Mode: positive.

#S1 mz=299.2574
55.0547 27 C4H7+
57.0704 79 C4H9+
67.0546 41 C5H7+
69.0702 63 C5H9+
71.0859 97 C5H11+
81.0701 100 C6H9+
83.0857 71 C6H11+
85.1013 34 C6H13+
95.0856 91 C7H11+
97.1013 64 C7H13+
107.0856 27 C8H11+ (loss of C10H24O3)
109.1013 54 C8H13+ (loss of C10H22O3)
111.1169 32 C8H15+ (loss of C10H20O3)
121.1014 23 C9H13+ (loss of C9H22O3)
123.1167 44 C9H15+ (loss of C9H20O3)
133.1015 27 C10H13+ (loss of C8H22O3)
141.1274 43 C9H17O+ (loss of C9H18O2)
155.1431 36 C10H19O+ (loss of C8H16O2)
191.1069 23
245.2264 32 C18H29+ (loss of 3 H2O)
263.2366 25 C18H31O+ (loss of 2 H2O)
299.2568 22 C18H35O3+ (precursor)
Identity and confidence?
Ion C18H35O3+, likely [M+H]+ of C18H34O3; structure open. Eluted at 4.1 min.
Candidates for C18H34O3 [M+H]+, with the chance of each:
  9-Oxooctadecanoic acid, CCCCCCCCCC(=O)CCCCCCCC(=O)O: 30%
  10-Oxooctadecanoic acid, CCCCCCCCC(=O)CCCCCCCCC(=O)O: 5%
  FA 18:1+1O, CCCCCCCCC1OC1CCCCCCCC(=O)O: 4%
  not listed: 61%

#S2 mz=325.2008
57.0704 8 C4H9+
111.0441 5 C6H7O2+
153.0548 8 C8H9O3+ (loss of C10H20O2)
181.0496 5 C9H9O4+ (loss of C9H20O)
191.1065 6 C12H15O2+ (loss of C6H14O3)
209.1174 100 C12H17O3+ (loss of C6H12O2)
210.1207 6
237.1123 84 C13H17O4+ (loss of C5H12O)
238.1153 5
251.1283 3
269.1382 19 C14H21O5+ (loss of C4H8)
293.1746 8 C17H25O4+ (loss of CH4O)
325.2006 5 C18H29O5+ (precursor)
Annotation?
Ion C18H29O5+, likely [M+H]+ of C18H28O5; structure open. Eluted at 4.2 min.

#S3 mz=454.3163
56.0499 14 C3H6N+
80.9481 4
81.0700 4 C6H9+
100.0758 30 C5H10NO+
113.0000 8
138.1277 9 C9H16N+
142.1228 100 C8H16NO+
156.1385 44 C9H18NO+
169.0264 11
195.1385 27 C12H19O2+
281.1749 8 C16H25O4+ (loss of C9H19NO2)
314.1956 12 C16H28NO5+ (loss of C9H16O)
354.2280 46 C19H32NO5+ (loss of C6H12O)
454.3160 75 C25H44NO6+ (precursor)
Identity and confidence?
Ion C25H44NO6+, likely [M+H]+ of C25H43NO6; structure open. Eluted at 4.1 min.

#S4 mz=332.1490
55.0548 9 C4H7+
56.0500 14 C3H6N+
57.0704 27 C4H9+
58.0656 20 C3H8N+
71.0859 25 C5H11+
74.0603 23 C3H8NO+
83.0857 10 C6H11+
85.1013 18 C6H13+
87.0442 11 C4H7O2+
88.0757 16 C4H10NO+
97.1012 43 C7H13+
107.0857 11 C8H11+
122.0812 58 C4H12NO3+
125.0962 64 C8H13O+
126.0998 11
149.0599 100 C9H9O2+ (loss of C9H13NO3)
153.0911 14 C9H13O2+ (loss of C9H9NO3)
171.1017 14 C9H15O3+ (loss of C9H7NO2)
189.1122 80 C9H17O4+ (loss of C9H5NO)
190.1153 14
245.1745 27
284.2947 11
Which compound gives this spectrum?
Ion C18H22NO5+, likely [M+H]+ of C18H21NO5; structure open. Eluted at 4.1 min.

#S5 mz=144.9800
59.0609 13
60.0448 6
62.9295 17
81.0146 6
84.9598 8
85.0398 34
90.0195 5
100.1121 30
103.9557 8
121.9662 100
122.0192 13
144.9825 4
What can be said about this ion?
No confident formula. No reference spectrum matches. Eluted at 4.2 min.

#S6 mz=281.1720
55.0548 23 C4H7+
57.0705 28 C4H9+
67.0546 37 C5H7+
69.0702 57 C5H9+
81.0701 72 C6H9+
83.0858 46 C6H11+ (loss of C8H15NaO4)
95.0856 100 C7H11+ (loss of C7H15NaO4)
97.1013 42 C7H13+ (loss of C7H13NaO4)
107.0856 37 C8H11+ (loss of C6H15NaO4)
109.1013 62 C8H13+ (loss of C6H13NaO4)
119.0860 41 C9H11+ (loss of C5H15NaO4)
121.1014 22 C9H13+ (loss of C5H13NaO4)
123.1170 39 C9H15+ (loss of C5H11NaO4)
133.0647 50 C9H9O+ (loss of C5H17NaO3)
133.1012 40 C10H13+ (loss of C4H13NaO4)
135.0807 29 C9H11O+ (loss of C5H15NaO3)
135.1171 23 C10H15+ (loss of C4H11NaO4)
147.1173 26 C11H15+ (loss of C3H11NaO4)
149.1329 24 C11H17+ (loss of C3H9NaO4)
245.2269 21
263.2372 28
281.1707 58 C14H26NaO4+ (precursor)
What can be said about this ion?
Ion C14H26NaO4+, likely [M+Na]+ of C14H26O4; structure open. Eluted at 4.2 min.
Candidates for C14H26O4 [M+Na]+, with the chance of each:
  Tetradecanedioic acid, O=C(O)CCCCCCCCCCCCC(=O)O: 12%
  not listed: 88%

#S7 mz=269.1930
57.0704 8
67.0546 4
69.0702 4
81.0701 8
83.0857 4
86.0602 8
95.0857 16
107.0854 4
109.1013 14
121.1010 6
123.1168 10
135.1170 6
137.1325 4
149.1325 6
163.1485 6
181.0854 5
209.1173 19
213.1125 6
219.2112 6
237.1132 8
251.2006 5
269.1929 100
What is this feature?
Fragments with one fitting formula: 163.1485 C12H19+, 149.1325 C11H17+, 137.1325 C10H17+, 135.1170 C10H15+, 123.1168 C9H15+, 121.1010 C9H13+, 109.1013 C8H13+, 107.0854 C8H11+, 95.0857 C7H11+, 86.0602 C4H8NO+, 83.0857 C6H11+, 81.0701 C6H9+, 69.0702 C5H9+, 67.0546 C5H7+, 57.0704 C4H9+. No confident formula. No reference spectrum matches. Eluted at 4.2 min.

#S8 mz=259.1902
55.0547 13 C4H7+
57.0704 26 C4H9+
71.0858 32 C5H11+ (loss of C9H16O4)
83.0494 13 C5H7O+ (loss of C9H20O3)
94.0651 6
101.0598 86 C5H9O2+ (loss of C9H18O2)
111.0441 91 C6H7O2+ (loss of C8H20O2)
129.0547 100 C6H9O3+ (loss of C8H18O)
147.0653 92 C6H11O4+ (loss of C8H16)
148.0692 4
Which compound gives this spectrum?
[M+H]+ of C14H26O4; probably Mono(2-ethylhexyl) adipate, CCCCC(CC)COC(=O)CCCCC(=O)O or a near isomer. Likely class: Fatty Acyls. Eluted at 4.2 min.
Candidates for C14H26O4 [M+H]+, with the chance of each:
  Mono(2-ethylhexyl) adipate, CCCCC(CC)COC(=O)CCCCC(=O)O: 40%
  Diisobutyl adipate, CC(C)COC(=O)CCCCC(=O)OCC(C)C: 4%
  not listed: 56%

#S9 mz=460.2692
95.0492 4
107.0858 7 C8H11+
113.0598 14 C6H9O2+
119.0857 80 C9H11+
120.0888 5
131.0706 4
133.0649 100 C9H9O+
134.0683 6
135.0806 20 C9H11O+
263.1279 7 C15H19O4+ (loss of C11H19NO2)
281.1390 19 C15H21O5+ (loss of C11H17NO)
What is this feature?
Ion C26H38NO6+, likely [M+NH4]+ of C26H34O6; structure open. Eluted at 4.1 min.

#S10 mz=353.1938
55.9028 3
59.0609 7
67.0546 6 C5H7+
69.0704 8 C5H9+
79.0544 5 C6H7+
80.9481 25
81.0701 7 C6H9+
82.9454 4
83.0855 6 C6H11+
85.0658 3 C5H9O+
95.0855 20 C7H11+
103.0648 3
103.0757 4 C5H11O2+
105.0694 3 C8H9+
107.0860 7 C8H11+
109.1015 4 C8H13+
121.1015 13 C9H13+
135.1169 4 C10H15+
261.2214 7
353.1936 100 C17H30NaO6+ (precursor)
What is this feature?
Best ion formula, uncertain: C17H30NaO6+. This ion alone may not settle the call. Eluted at 4.1 min.

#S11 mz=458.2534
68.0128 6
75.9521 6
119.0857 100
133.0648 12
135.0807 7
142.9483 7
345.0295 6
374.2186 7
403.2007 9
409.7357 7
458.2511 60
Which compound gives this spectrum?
Fragments with one fitting formula: 135.0807 C9H11O+, 119.0857 C9H11+, 68.0128 C3H2NO+. Tentative formulas, best first: C26H36NO6+, score 0.46. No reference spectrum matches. Eluted at 4.1 min.

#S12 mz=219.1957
55.0548 30 C4H7+ (loss of C8H20O3)
57.0704 55 C4H9+ (loss of C8H18O3)
73.0650 3
83.0857 11 C6H11+ (loss of C6H16O3)
89.0598 100
101.0962 31 C6H13O+ (loss of C6H14O2)
107.0704 18 C4H11O3+ (loss of C8H16)
145.1225 7 C8H17O2+ (loss of C4H10O)
163.1329 4
201.1274 4
Annotation?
[M+H]+ of C12H26O3, probably 1-[2-(2-butoxyethoxy)ethoxy]butane, CCCCOCCOCCOCCCC. Likely class: Organooxygen compounds. Eluted at 4.1 min.
Candidates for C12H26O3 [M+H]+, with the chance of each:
  1-[2-(2-butoxyethoxy)ethoxy]butane, CCCCOCCOCCOCCCC: 72%
  not listed: 28%

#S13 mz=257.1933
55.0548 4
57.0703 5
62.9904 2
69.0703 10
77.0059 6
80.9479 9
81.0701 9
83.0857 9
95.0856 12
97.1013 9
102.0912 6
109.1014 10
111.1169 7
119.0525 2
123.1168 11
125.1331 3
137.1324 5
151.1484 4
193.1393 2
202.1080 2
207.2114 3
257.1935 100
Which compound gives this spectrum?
Fragments with one fitting formula: 151.1484 C11H19+, 137.1324 C10H17+, 125.1331 C9H17+, 123.1168 C9H15+, 111.1169 C8H15+, 109.1014 C8H13+, 97.1013 C7H13+, 95.0856 C7H11+, 83.0857 C6H11+, 81.0701 C6H9+, 69.0703 C5H9+, 57.0703 C4H9+, 55.0548 C4H7+. No confident formula. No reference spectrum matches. Eluted at 4.1 min.

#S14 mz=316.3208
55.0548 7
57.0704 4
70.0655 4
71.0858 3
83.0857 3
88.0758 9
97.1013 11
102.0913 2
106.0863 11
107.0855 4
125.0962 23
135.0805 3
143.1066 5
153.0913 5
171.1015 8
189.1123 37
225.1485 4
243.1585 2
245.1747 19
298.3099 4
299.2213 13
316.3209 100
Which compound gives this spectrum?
Ion formula C19H42NO2+; adduct and structure open. This scan alone may not settle the call. Eluted at 4.2 min.

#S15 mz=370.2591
80.9481 10
83.0494 4
95.0858 7 C7H11+
99.0806 7 C6H11O+
101.0711 8
209.1173 67 C12H17O3+ (loss of C8H19NO2)
237.1121 100
238.1159 7
269.1383 46 C14H21O5+ (loss of C6H15N)
293.1743 22 C17H25O4+ (loss of C3H11NO)
325.2009 48 C18H29O5+ (loss of C2H7N)
Annotation?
Best ion formula, uncertain: C20H36NO5+. Eluted at 4.2 min.

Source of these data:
Source given for the study: environmental samples
Acquired on: Q Exactive
Preparation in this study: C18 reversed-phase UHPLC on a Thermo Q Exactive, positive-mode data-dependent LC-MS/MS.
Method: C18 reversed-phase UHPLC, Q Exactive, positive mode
Data set: EMP 500 Metabolomics
